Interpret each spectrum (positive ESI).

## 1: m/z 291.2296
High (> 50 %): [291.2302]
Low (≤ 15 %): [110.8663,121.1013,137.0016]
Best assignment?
Ion formula C17H32NaO2+; adduct and structure open. Another ion of the same compound would help confirm this. Retention time: 635 s.

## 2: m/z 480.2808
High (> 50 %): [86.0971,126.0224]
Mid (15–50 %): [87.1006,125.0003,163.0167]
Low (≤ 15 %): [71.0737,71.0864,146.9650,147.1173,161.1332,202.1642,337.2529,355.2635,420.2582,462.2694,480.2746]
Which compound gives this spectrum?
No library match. No confident formula. By mass alone: 161.1332 C12H17+, 147.1173 C11H15+, 86.0971 C5H12N+. Possible markers: 86.0971 (leucine or isoleucine immonium). Retention time: 625 s.

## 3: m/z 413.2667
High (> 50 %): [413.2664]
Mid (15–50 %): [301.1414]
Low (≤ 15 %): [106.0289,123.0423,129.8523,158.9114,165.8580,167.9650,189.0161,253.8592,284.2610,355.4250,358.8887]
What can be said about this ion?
Tentative composition C24H38NaO4+. Retention time: 652 s.

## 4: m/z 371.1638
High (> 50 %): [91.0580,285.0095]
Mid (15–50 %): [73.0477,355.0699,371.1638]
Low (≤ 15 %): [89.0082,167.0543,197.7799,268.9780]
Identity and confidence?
Reads as siloxane background ion. (p = 0.95). Retention time: 643 s.

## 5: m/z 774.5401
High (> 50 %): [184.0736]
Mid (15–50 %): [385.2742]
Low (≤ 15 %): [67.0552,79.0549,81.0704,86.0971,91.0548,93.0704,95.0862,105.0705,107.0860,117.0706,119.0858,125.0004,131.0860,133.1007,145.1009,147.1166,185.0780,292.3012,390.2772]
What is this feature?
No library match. No confident formula. By mass alone: 119.0858 C9H11+, 95.0862 C7H11+, 93.0704 C7H9+, 91.0548 C7H7+, 86.0971 C5H12N+, 81.0704 C6H9+, 79.0549 C6H7+. Retention time: 634 s.

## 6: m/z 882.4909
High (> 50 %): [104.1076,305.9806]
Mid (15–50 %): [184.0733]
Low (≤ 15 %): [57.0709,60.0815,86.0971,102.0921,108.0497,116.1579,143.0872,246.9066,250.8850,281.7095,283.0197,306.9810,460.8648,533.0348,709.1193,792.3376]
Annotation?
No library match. No confident formula. By mass alone: 104.1076 C5H14NO+, 102.0921 C5H12NO+, 86.0971 C5H12N+. Possible markers: 104.1076 (choline). Retention time: 632 s.

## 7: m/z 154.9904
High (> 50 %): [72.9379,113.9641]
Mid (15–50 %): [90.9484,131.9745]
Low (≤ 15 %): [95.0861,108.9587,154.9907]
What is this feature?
Reads as inorganic or metal-containing ion. (p = 0.80). Retention time: 636 s.

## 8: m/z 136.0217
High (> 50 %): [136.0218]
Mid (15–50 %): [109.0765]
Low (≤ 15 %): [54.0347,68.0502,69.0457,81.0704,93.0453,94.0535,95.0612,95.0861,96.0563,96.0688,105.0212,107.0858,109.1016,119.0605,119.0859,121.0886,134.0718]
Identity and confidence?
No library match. No confident formula. Retention time: 646 s.

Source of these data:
Mass spectrometer: Q Exactive
Method: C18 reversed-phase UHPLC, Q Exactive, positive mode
Run type: blank
Study: Lab Serum Samples - No Phree Kit 020520
